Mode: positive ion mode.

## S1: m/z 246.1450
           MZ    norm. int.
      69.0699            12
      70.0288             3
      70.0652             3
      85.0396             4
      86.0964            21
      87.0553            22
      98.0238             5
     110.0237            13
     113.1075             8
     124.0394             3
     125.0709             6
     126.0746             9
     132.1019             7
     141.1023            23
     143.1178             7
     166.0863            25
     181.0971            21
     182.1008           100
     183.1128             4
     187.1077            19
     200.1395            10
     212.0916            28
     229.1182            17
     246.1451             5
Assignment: Ion C10H20N3O4+, likely [M+H]+ of C10H19N3O4; structure open. Likely class: Carboxylic acids and derivatives. Elutes at 1.7 min.
Candidates for C10H19N3O4 [M+H]+, with the chance of each: Asparaginyl-Isoleucine, CCC(C)C(NC(=O)C(N)CC(N)=O)C(=O)O: 18%; Asn-Leu, CC(C)CC(NC(=O)C(N)CC(N)=O)C(=O)O: 4%; something else: 78%
Fragment ions: 246.1451 = C10H20N3O4+ (precursor); 229.1182 = C10H17N2O4+ loss of NH3; 200.1395 = C9H18N3O2+ loss of CH2O2; 187.1077 = C8H15N2O3+ loss of C2H5NO; 181.0971 = C9H13N2O2+ loss of CH7NO2; 166.0863 = C9H12NO2+ loss of CH8N2O2; 143.1178 = C7H15N2O+ loss of C3H5NO3; 141.1023 = C7H13N2O+ loss of C3H7NO3; 132.1019 = C6H14NO2+ loss of C4H6N2O2; 125.0709 = C6H9N2O+ loss of C4H11NO3; 113.1075 = C6H13N2+ loss of C4H7NO4; 110.0237 = C5H4NO2+ loss of C5H16N2O2; 98.0238 = C4H4NO2+ loss of C6H16N2O2; 87.0553 = C3H7N2O+ loss of C7H13NO3; 86.0964 = C5H12N+ loss of C5H8N2O4; 85.0396 = C3H5N2O+ loss of C7H15NO3; 69.0699 = C5H9+ loss of C5H11N3O4

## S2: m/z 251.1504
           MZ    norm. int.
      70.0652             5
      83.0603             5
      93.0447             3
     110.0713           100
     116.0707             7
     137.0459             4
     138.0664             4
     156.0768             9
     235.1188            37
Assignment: Ion C12H19N4O2+, likely [M+H]+ of C12H18N4O2; structure open. Likely class: Carboxylic acids and derivatives. Elutes at 1.7 min.
Candidates for C12H18N4O2 [M+H]+, with the chance of each: Cyclo(histidyl-leucyl), CC(C)CC1NC(=O)C(Cc2cnc[nH]2)NC1=O: 20%; CC(=O)C(NC(=O)C(N)Cc1cnc[nH]1)=C(C)C: 4%; something else: 76%
Fragment ions: 235.1188 = C11H15N4O2+ loss of CH4; 156.0768 = C6H10N3O2+ loss of C6H9N; 138.0664 = C6H8N3O+ loss of C6H11NO; 116.0707 = C5H10NO2+ loss of C7H9N3; 110.0713 = C5H8N3+ loss of C7H11NO2; 83.0603 = C4H7N2+ loss of C8H12N2O2; 70.0652 = C4H8N+ loss of C8H11N3O2

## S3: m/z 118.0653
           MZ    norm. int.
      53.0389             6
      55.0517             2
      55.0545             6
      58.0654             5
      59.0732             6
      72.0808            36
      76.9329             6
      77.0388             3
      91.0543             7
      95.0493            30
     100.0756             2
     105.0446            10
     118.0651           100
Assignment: Tentative composition C8H8N+. Elutes at 1.7 min.

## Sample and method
Organism: Pseudomonas aeruginosa
Acquired on: Q Exactive
Preparation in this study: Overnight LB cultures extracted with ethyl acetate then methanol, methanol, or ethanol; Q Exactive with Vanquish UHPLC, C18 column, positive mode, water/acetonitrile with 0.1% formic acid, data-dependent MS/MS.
Strain: isolate VVP8
Health: cystic fibrosis clinical isolate
Extract: ethyl acetate then methanol
Material: culture
Medium: Lysogeny Broth (LB)
Title: P aeruginosa specialized metabolome
